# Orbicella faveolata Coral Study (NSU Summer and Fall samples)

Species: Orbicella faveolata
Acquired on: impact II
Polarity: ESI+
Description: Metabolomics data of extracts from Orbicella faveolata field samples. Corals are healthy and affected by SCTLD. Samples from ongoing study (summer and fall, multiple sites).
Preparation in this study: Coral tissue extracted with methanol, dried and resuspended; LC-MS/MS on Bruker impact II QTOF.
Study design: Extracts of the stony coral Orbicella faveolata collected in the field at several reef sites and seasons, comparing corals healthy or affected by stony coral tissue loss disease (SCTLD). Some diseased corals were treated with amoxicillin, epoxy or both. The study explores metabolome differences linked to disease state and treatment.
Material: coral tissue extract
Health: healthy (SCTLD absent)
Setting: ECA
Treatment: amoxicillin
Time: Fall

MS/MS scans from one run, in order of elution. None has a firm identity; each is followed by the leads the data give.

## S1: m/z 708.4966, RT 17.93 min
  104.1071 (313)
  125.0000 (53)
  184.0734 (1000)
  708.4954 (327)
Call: Tentatively the lipid LPC 32:6 (C40H70NO7P, [M+H]+).
Assigned peaks: 708.4954 C40H71NO7P+ precursor; 184.0734 C5H15NO4P+; 125.0000 C2H6O4P+; 104.1071 C5H14NO+

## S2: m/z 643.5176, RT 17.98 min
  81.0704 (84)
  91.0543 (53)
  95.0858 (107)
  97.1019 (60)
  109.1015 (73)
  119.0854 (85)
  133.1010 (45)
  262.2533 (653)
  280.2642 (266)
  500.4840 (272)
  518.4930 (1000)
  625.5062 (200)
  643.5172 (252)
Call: Ion C36H72N2O5P+, likely [M+H]+ of C36H71N2O5P; structure open.
Candidates for C36H71N2O5P [M+H]+, with the chance of each: 57% CCCCCCCCCC=CCCC=CC(O)C(COP(=O)(O)CCN)NC(=O)CCCCCCCCCCCCCCC; 43% something else
Assigned peaks: 643.5172 C36H72N2O5P+ precursor; 625.5062 C36H70N2O4P+ (H2O lost); 518.4930 C34H64NO2+; 500.4840 C34H62NO+; 280.2642 C18H34NO+; 262.2533 C18H32N+; 133.1010 C10H13+; 119.0854 C9H11+; 109.1015 C8H13+; 97.1019 C7H13+; 95.0858 C7H11+; 91.0543 C7H7+; 81.0704 C6H9+

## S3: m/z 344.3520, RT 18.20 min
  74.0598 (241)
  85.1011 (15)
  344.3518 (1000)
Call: Ion C21H46NO2+, likely [M+H]+ of C21H45NO2; structure open.
Candidates for C21H45NO2 [M+H]+, with the chance of each: 11% 1-amino-3-octadecoxypropan-2-ol, CCCCCCCCCCCCCCCCCCOCC(O)CN; 4% 2-amino-3-octadecoxypropan-1-ol, CCCCCCCCCCCCCCCCCCOCC(N)CO; 85% something else
Assigned peaks: 344.3518 C21H46NO2+ precursor; 85.1011 C6H13+; 74.0598 C3H8NO+

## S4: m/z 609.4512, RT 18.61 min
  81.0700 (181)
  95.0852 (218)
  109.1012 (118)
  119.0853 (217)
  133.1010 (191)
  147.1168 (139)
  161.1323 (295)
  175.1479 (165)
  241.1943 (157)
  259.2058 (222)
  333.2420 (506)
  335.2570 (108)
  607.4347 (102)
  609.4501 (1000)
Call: Ion formula probably C39H61O5+.
Assigned peaks: 609.4501 C39H61O5+ precursor; 335.2570 C21H35O3+; 333.2420 C21H33O3+; 259.2058 C18H27O+; 241.1943 C18H25+; 175.1479 C13H19+; 161.1323 C12H17+; 147.1168 C11H15+; 133.1010 C10H13+; 119.0853 C9H11+; 109.1012 C8H13+; 95.0852 C7H11+; 81.0700 C6H9+

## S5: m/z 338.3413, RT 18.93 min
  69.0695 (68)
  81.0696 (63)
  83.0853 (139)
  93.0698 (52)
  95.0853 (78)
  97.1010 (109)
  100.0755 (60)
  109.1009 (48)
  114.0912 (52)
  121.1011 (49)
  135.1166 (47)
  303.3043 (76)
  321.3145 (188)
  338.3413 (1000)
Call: Ion C22H44NO+, likely [M+H]+ of C22H43NO; structure open.
Assigned peaks: 338.3413 C22H44NO+ precursor; 321.3145 C22H41O+ (NH3 lost); 303.3043 C22H39+ (H2O + NH3 lost); 135.1166 C10H15+; 121.1011 C9H13+; 114.0912 C6H12NO+; 109.1009 C8H13+; 100.0755 C5H10NO+; 97.1010 C7H13+; 95.0853 C7H11+; 93.0698 C7H9+; 83.0853 C6H11+; 81.0696 C6H9+; 69.0695 C5H9+

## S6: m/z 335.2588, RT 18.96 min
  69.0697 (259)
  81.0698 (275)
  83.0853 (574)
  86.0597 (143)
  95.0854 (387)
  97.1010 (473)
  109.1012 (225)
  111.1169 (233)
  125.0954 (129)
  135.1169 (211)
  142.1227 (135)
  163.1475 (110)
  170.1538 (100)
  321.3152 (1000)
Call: Composition C21H35O3+; not identified further. This scan alone may not settle the call.
Candidates for C21H34O3 [M+H]+, with the chance of each: 6% 3-[(Z)-hexadec-7-enyl]-4-methylfuran-2,5-dione, CCCCCCCCC=CCCCCCCC1=C(C)C(=O)OC1=O; 5% CCCC(C)CC(C)CC(C)C=C(C)c1oc(=O)c(C)c(O)c1C; 89% something else
Assigned peaks: 163.1475 C12H19+; 135.1169 C10H15+; 125.0954 C8H13O+; 111.1169 C8H15+; 109.1012 C8H13+; 97.1010 C7H13+; 95.0854 C7H11+; 83.0853 C6H11+; 81.0698 C6H9+; 69.0697 C5H9+

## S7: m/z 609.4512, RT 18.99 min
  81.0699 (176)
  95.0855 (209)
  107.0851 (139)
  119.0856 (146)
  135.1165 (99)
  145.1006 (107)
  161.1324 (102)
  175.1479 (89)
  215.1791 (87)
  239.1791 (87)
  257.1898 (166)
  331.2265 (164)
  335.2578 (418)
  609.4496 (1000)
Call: Ion formula probably C39H61O5+.
Assigned peaks: 609.4496 C39H61O5+ precursor; 335.2578 C21H35O3+; 331.2265 C21H31O3+; 257.1898 C18H25O+; 239.1791 C18H23+; 215.1791 C16H23+; 175.1479 C13H19+; 161.1324 C12H17+; 145.1006 C11H13+; 135.1165 C10H15+; 119.0856 C9H11+; 107.0851 C8H11+; 95.0855 C7H11+; 81.0699 C6H9+

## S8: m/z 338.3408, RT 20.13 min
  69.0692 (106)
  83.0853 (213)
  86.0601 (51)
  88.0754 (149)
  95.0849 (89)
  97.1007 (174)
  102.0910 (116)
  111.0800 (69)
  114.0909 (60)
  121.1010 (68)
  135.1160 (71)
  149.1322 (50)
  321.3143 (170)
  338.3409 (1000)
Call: Tentatively the lipid FA 22:1 amide (C22H43NO, [M+H]+).
Assigned peaks: 338.3409 C22H44NO+ precursor; 321.3143 C22H41O+ (NH3 lost); 149.1322 C11H17+; 135.1160 C10H15+; 121.1010 C9H13+; 114.0909 C6H12NO+; 111.0800 C7H11O+; 102.0910 C5H12NO+; 97.1007 C7H13+; 95.0849 C7H11+; 88.0754 C4H10NO+; 86.0601 C4H8NO+; 83.0853 C6H11+; 69.0692 C5H9+

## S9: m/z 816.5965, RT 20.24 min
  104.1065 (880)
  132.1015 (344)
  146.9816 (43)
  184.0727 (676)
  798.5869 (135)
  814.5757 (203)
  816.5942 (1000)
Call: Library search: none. No formula scored well. Precursor loses H2O to 798.5869. Fragments with one fitting formula: 104.1065 C5H14NO+.

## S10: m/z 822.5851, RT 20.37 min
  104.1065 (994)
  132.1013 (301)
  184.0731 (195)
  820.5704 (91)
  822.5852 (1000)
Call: Ion formula probably C50H80NO8+.
Assigned peaks: 822.5852 C50H80NO8+ precursor; 184.0731 C9H12O4+•; 132.1013 C6H14NO2+; 104.1065 C5H14NO+

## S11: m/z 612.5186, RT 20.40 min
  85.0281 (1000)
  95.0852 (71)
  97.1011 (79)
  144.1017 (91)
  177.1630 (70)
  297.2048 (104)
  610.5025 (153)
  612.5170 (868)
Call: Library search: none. Tentative formulas, best first: C36H70NO6+ (score 0.84, explains 95%). Under C36H70NO6+: fragment formulas: 297.2048 C17H29O4+, 177.1630 C13H21+, 97.1011 C7H13+, 95.0852 C7H11+, 85.0281 C4H5O2+.

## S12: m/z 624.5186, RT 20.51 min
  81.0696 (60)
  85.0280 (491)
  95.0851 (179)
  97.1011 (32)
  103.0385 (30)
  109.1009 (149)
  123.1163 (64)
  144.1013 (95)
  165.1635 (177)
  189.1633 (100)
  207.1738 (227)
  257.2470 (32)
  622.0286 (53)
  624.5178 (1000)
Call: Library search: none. Tentative formulas, best first: C37H70NO6+ (score 0.69, explains 90%). Under C37H70NO6+: fragment formulas: 257.2470 C16H33O2+, 207.1738 C14H23O+, 189.1633 C14H21+, 165.1635 C12H21+, 123.1163 C9H15+, 109.1009 C8H13+, 103.0385 C4H7O3+, 97.1011 C7H13+, 95.0851 C7H11+, 85.0280 C4H5O2+, 81.0696 C6H9+.

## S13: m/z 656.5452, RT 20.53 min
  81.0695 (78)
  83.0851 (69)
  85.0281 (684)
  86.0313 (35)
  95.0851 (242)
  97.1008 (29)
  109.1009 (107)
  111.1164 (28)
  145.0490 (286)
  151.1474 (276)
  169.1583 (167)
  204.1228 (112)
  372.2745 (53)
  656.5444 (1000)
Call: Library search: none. No formula scored well. Fragments with one fitting formula: 151.1474 C11H19+, 109.1009 C8H13+, 95.0851 C7H11+, 85.0281 C4H5O2+, 83.0851 C6H11+, 81.0695 C6H9+.

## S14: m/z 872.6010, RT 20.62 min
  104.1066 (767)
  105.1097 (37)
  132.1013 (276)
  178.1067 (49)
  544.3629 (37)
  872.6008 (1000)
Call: Ion formula probably C54H82NO8+.
Assigned peaks: 872.6008 C54H82NO8+ precursor; 544.3629 C32H50NO6+; 178.1067 C7H16NO4+; 132.1013 C6H14NO2+; 104.1066 C5H14NO+

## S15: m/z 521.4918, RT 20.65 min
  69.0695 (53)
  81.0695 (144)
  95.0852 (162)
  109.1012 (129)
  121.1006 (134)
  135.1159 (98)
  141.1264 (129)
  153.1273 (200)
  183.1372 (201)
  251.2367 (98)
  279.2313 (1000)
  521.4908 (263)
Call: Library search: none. Tentative formulas, best first: C34H65O3+ (score 0.88, explains 100%). Under C34H65O3+: peaks explained: 279.2313 C18H31O2+, 251.2367 C17H31O+, 183.1372 C11H19O2+, 153.1273 C10H17O+, 141.1264 C9H17O+, 135.1159 C10H15+, 121.1006 C9H13+, 109.1012 C8H13+, 95.0852 C7H11+, 81.0695 C6H9+, 69.0695 C5H9+.

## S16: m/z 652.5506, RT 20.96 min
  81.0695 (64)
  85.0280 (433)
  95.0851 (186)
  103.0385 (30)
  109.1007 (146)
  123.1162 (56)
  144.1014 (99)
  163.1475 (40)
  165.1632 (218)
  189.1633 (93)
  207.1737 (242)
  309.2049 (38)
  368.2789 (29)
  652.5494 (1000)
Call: Ion C39H74NO6+, likely [M]+ of C39H74NO6; structure open. This scan alone may not settle the call.
Assigned peaks: 652.5494 C39H74NO6+ precursor; 368.2789 C21H38NO4+; 309.2049 C18H29O4+; 207.1737 C14H23O+; 189.1633 C14H21+; 165.1632 C12H21+; 163.1475 C12H19+; 144.1014 C7H14NO2+; 123.1162 C9H15+; 109.1007 C8H13+; 103.0385 C4H7O3+; 95.0851 C7H11+; 85.0280 C4H5O2+; 81.0695 C6H9+

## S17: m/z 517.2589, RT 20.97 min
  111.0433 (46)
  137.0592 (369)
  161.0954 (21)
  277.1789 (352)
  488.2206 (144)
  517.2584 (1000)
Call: Ion C33H33N4O2+, likely [M+H]+ of C33H32N4O2; structure open. Likely class: Tetrapyrroles and derivatives. This scan alone may not settle the call.
Candidates for C33H32N4O2 [M+H]+, with the chance of each: 28% C=CC1=C(C)c2cc3[nH]c4c5c6[nH]c(cc7nc(cc1n2)C(C)=C7CC)c(C)c6C(=O)C5=C(O)CCC4C3C; 72% something else
Assigned peaks: 517.2584 C33H33N4O2+ precursor; 488.2206 C31H28N4O2+•; 277.1789 C15H23N3O2+•; 161.0954 C11H13O+; 137.0592 C8H9O2+; 111.0433 C6H7O2+

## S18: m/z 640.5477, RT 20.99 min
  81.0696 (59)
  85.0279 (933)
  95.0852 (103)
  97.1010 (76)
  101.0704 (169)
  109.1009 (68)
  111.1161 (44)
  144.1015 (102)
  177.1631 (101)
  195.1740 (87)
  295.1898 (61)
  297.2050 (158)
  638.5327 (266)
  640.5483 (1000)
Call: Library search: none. Tentative formulas, best first: C38H74NO6+ (score 0.38, explains 89%). Fragments with one fitting formula: 109.1009 C8H13+, 101.0704 C4H9N2O+, 97.1010 C7H13+, 95.0852 C7H11+, 85.0279 C4H5O2+, 81.0696 C6H9+.

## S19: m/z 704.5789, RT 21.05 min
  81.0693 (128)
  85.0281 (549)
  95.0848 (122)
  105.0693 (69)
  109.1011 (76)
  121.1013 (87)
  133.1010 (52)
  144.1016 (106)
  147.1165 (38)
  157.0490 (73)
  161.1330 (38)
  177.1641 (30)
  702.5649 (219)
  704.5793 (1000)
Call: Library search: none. Tentative formulas, best first: C43H78NO6+ (score 0.24, explains 100%). Fragments with one fitting formula: 161.1330 C12H17+, 147.1165 C11H15+, 133.1010 C10H13+, 121.1013 C9H13+, 109.1011 C8H13+, 105.0693 C8H9+, 95.0848 C7H11+, 85.0281 C4H5O2+, 81.0693 C6H9+.

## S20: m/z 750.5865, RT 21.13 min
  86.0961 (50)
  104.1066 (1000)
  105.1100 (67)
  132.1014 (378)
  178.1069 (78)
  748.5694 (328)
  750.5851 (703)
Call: Ion C44H80NO8+, likely [M+H]+ of C44H79NO8; structure open.
Assigned peaks: 750.5851 C44H80NO8+ precursor; 178.1069 C7H16NO4+; 132.1014 C6H14NO2+; 104.1066 C5H14NO+; 86.0961 C5H12N+

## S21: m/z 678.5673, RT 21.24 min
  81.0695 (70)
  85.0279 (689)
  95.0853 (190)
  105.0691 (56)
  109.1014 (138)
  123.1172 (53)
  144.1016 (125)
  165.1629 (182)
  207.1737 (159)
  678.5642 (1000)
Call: Ion C41H76NO6+, likely [M]+ of C41H76NO6; structure open. This scan alone may not settle the call.
Assigned peaks: 678.5642 C41H76NO6+ precursor; 207.1737 C14H23O+; 165.1629 C12H21+; 144.1016 C7H14NO2+; 123.1172 C9H15+; 109.1014 C8H13+; 105.0691 C8H9+; 95.0853 C7H11+; 85.0279 C4H5O2+; 81.0695 C6H9+

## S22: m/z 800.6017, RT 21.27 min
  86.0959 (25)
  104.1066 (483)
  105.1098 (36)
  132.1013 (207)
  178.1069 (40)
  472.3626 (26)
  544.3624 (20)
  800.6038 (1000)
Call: Ion formula probably C48H82NO8+.
Assigned peaks: 800.6038 C48H82NO8+ precursor; 544.3624 C32H50NO6+; 472.3626 C26H50NO6+; 178.1069 C7H16NO4+; 132.1013 C6H14NO2+; 104.1066 C5H14NO+; 86.0959 C5H12N+

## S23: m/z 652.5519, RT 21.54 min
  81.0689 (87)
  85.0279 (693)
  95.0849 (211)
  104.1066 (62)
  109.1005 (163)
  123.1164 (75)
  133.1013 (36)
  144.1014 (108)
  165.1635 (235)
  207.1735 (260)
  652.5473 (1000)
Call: Ion formula probably C39H74NO6+. This scan alone may not settle the call.
Assigned peaks: 652.5473 C39H74NO6+ precursor; 207.1735 C14H23O+; 165.1635 C12H21+; 144.1014 C7H14NO2+; 133.1013 C10H13+; 123.1164 C9H15+; 109.1005 C8H13+; 104.1066 C5H14NO+; 95.0849 C7H11+; 85.0279 C4H5O2+; 81.0689 C6H9+

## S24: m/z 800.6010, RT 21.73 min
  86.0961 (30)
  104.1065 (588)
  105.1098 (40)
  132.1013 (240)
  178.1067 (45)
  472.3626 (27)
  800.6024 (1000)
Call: Ion formula probably C48H82NO8+.
Assigned peaks: 800.6024 C48H82NO8+ precursor; 472.3626 C26H50NO6+; 178.1067 C7H16NO4+; 132.1013 C6H14NO2+; 104.1065 C5H14NO+; 86.0961 C5H12N+

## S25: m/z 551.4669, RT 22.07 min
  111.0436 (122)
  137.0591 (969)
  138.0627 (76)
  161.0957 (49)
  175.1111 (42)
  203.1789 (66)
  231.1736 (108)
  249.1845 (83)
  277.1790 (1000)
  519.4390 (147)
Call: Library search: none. Tentative formulas, best first: C34H63O5+ (score 0.82, explains 95%). Under C34H63O5+: main product ions: 519.4390 C33H59O4+, 277.1790 C17H25O3+, 249.1845 C16H25O2+, 231.1736 C16H23O+, 203.1789 C15H23+, 175.1111 C12H15O+, 161.0957 C11H13O+, 137.0591 C8H9O2+, 111.0436 C6H7O2+. Precursor loses CH4O to 519.4390.

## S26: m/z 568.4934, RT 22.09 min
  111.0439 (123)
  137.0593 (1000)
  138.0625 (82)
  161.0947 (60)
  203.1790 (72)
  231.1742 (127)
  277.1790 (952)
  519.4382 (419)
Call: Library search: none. Tentative formulas, best first: C34H66NO5+ (score 0.89, explains 93%). Under C34H66NO5+: fragments: 519.4382 C33H59O4+, 277.1790 C17H25O3+, 231.1742 C16H23O+, 203.1790 C15H23+, 161.0947 C11H13O+, 137.0593 C8H9O2+, 111.0439 C6H7O2+.

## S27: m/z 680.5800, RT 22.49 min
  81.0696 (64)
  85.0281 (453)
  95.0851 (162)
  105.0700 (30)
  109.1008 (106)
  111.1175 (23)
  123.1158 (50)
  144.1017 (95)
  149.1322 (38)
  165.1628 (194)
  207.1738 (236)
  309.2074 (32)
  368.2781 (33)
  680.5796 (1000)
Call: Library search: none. Tentative formulas, best first: C41H78NO6+ (score 0.75, explains 100%). Under C41H78NO6+: fragments: 368.2781 C21H38NO4+, 207.1738 C14H23O+, 165.1628 C12H21+, 149.1322 C11H17+, 123.1158 C9H15+, 111.1175 C8H15+, 109.1008 C8H13+, 105.0700 C8H9+, 95.0851 C7H11+, 85.0281 C4H5O2+, 81.0696 C6H9+.

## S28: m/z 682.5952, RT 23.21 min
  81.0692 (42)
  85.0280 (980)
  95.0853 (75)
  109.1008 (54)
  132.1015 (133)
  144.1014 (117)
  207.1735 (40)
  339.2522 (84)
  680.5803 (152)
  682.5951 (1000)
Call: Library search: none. Tentative formulas, best first: C41H80NO6+ (score 0.55, explains 96%). Under C41H80NO6+: fragments: 339.2522 C20H35O4+, 207.1735 C14H23O+, 109.1008 C8H13+, 95.0853 C7H11+, 85.0280 C4H5O2+, 81.0692 C6H9+.

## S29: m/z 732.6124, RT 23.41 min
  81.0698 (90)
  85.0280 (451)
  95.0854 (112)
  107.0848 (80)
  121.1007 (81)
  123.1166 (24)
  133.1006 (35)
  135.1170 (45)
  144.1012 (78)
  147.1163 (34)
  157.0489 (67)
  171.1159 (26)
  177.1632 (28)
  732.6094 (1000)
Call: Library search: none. Tentative formulas, best first: C45H82NO6+ (score 0.73, explains 100%). Under C45H82NO6+: main product ions: 177.1632 C13H21+, 171.1159 C13H15+, 157.0489 C7H9O4+, 147.1163 C11H15+, 135.1170 C10H15+, 133.1006 C10H13+, 123.1166 C9H15+, 121.1007 C9H13+, 107.0848 C8H11+, 95.0854 C7H11+, 85.0280 C4H5O2+, 81.0698 C6H9+.
